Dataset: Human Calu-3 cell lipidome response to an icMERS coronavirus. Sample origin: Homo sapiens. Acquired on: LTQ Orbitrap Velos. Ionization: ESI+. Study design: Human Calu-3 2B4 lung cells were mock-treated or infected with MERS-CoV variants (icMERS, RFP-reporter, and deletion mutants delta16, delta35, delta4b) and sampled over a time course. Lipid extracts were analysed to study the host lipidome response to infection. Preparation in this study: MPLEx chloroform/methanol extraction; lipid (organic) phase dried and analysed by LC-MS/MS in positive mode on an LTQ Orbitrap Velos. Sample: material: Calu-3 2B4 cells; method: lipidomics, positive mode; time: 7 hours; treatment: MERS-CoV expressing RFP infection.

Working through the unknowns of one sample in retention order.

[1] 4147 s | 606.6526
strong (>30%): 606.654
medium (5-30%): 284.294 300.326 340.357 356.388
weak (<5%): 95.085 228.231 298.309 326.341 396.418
Formula candidates: C41H84NO+ 0.69. If C41H84NO+: peaks explained: 396.418 C26H54NO+, 356.388 C23H50NO+, 340.357 C22H46NO+, 326.341 C21H44NO+, 300.326 C19H42NO+, 298.309 C19H40NO+, 284.294 C18H38NO+, 228.231 C14H30NO+, 95.085 C7H11+.

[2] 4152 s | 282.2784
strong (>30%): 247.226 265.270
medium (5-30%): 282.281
Best ion formula, uncertain: C18H36NO+. Much of the strong signal is not assigned to this ion.

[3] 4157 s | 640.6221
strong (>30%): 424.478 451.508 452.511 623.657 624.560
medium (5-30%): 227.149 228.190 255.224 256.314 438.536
Best ion formula, uncertain: C40H82NO4+. Much of the strong signal is not assigned to this ion.

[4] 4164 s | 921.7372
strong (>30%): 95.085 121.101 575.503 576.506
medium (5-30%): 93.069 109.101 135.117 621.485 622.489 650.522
Low-mass fragments fit 135.117 C10H15+, 121.101 C9H13+, 109.101 C8H13+, 95.085 C7H11+, 93.069 C7H9+.

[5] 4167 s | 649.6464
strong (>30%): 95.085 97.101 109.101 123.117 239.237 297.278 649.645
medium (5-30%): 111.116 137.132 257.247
Formula candidates: C43H85O3+ 0.83. The first would be C43H84O3 as [M+H]+. If C43H85O3+: fragment formulas: 297.278 C19H37O2+, 257.247 C16H33O2+, 239.237 C16H31O+, 137.132 C10H17+, 123.117 C9H15+, 111.116 C8H15+, 109.101 C8H13+, 97.101 C7H13+, 95.085 C7H11+.

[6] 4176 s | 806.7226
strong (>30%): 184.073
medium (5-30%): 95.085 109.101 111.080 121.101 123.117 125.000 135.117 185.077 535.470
Low-mass fragments fit 135.117 C10H15+, 123.117 C9H15+, 121.101 C9H13+, 111.080 C7H11O+, 109.101 C8H13+, 95.085 C7H11+.

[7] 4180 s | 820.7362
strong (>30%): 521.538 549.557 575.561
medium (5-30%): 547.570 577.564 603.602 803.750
Composition C51H98NO6+; not identified further. A better scan would help confirm this.

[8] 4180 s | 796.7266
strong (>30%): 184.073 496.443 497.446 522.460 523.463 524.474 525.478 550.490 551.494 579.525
Unknown.

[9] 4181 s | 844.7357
strong (>30%): 523.531 827.755
medium (5-30%): 287.222 [C16H31O4+] 571.545 [C39H71O2+] 577.596 599.590
weak (<5%): 269.211 [C16H29O3+]
Best ion formula, uncertain: C53H98NO6+. (p = 0.70)

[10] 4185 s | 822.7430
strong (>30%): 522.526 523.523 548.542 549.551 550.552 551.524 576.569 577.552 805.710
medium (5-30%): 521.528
Best ion formula, uncertain: C51H98NO6+. What was isolated is the M+2 isotope of that ion.

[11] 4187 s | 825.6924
strong (>30%): 95.085 [C7H11+] 521.455 549.487 825.692 [C51H94NaO6+ (precursor)]
medium (5-30%): 109.101 [C8H13+] 123.117 [C9H15+] 135.117 [C10H15+] 547.471 571.470 575.502
Ion C51H94NaO6+, likely [M+Na]+ of C51H94O6; structure open. Class: Glycerolipids. (p = 0.89)

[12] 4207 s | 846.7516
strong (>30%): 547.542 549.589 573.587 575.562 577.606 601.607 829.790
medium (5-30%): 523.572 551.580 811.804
Best ion formula, uncertain: C53H100NO6+.

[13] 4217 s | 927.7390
strong (>30%): 599.597 [C38H79O4+] 645.547 [C41H73O5+] 671.581
medium (5-30%): 351.234 577.587 600.563 [C44H72+•] 646.547 672.557 909.892 910.854
Best ion formula, uncertain: C59H100NaO6+.

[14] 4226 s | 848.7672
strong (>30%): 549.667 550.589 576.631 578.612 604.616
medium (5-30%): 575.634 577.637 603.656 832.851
Best ion formula, uncertain: C53H102NO6+.

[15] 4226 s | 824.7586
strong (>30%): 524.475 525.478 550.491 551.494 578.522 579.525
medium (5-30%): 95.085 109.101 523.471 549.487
Best ion formula, uncertain: C51H100NO6+. What was isolated is the M+2 isotope of that ion.

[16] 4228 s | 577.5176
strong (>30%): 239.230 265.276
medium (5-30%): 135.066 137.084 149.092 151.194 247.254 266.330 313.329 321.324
Composition C37H69O4+; not identified further. A better scan would help confirm this.

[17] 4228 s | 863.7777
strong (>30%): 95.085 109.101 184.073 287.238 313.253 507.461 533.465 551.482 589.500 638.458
Low-mass fragments fit 109.101 C8H13+, 95.085 C7H11+.

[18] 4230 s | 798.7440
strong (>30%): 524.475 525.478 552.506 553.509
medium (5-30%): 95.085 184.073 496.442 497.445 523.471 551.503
Best ion formula, uncertain: C49H98NO6+. What was isolated is the M+2 isotope of that ion.

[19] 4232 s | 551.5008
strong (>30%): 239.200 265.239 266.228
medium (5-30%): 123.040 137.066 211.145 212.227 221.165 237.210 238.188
Composition C35H67O4+; not identified further. A better scan would help confirm this.

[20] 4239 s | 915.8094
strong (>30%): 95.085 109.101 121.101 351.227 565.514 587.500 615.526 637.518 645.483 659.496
Best ion formula, uncertain: C57H107N2O6+. This ion alone may not settle the call.

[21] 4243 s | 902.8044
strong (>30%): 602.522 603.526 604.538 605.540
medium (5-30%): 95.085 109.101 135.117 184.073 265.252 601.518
Low-mass fragments fit 135.117 C10H15+, 109.101 C8H13+, 95.085 C7H11+.

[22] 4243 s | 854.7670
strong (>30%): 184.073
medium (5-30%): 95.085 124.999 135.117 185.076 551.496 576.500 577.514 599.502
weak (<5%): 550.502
Low-mass fragments fit 135.117 C10H15+, 95.085 C7H11+.

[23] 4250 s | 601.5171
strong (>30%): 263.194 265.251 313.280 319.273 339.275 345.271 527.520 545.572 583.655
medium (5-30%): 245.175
Best ion formula, uncertain: C39H69O4+.

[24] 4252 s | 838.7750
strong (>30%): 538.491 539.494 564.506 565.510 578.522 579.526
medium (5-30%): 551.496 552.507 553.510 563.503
Best ion formula, uncertain: C52H102NO6+. What was isolated is the M+2 isotope of that ion.

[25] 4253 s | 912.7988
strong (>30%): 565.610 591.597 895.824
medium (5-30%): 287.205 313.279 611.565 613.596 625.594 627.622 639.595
Best ion formula, uncertain: C58H106NO6+.

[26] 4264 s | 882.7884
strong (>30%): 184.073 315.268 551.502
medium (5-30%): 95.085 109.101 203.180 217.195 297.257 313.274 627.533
Low-mass fragments fit 109.101 C8H13+, 95.085 C7H11+.

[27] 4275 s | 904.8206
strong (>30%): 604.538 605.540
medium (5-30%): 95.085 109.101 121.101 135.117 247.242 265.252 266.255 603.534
Best ion formula, uncertain: C57H108NO6+. What was isolated is the M+2 isotope of that ion.

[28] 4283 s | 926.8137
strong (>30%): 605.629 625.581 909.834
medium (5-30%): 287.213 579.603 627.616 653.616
Composition C59H108NO6+; not identified further. A better scan would help confirm this.

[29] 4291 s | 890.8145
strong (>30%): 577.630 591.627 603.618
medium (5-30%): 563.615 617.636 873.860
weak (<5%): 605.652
Composition C56H108NO6+; not identified further. A better scan would help confirm this.

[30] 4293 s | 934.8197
strong (>30%): 93.069 [C7H9+] 95.085 [C7H11+] 97.101 [C7H13+] 109.101 [C8H13+] 121.101 [C9H13+] 605.549 [C39H73O4+] 627.533 [C41H71O4+] 629.549 [C41H73O4+] 630.550 651.529
Best ion formula, uncertain: C61H108NO5+. This ion alone may not settle the call. (p = 0.76)
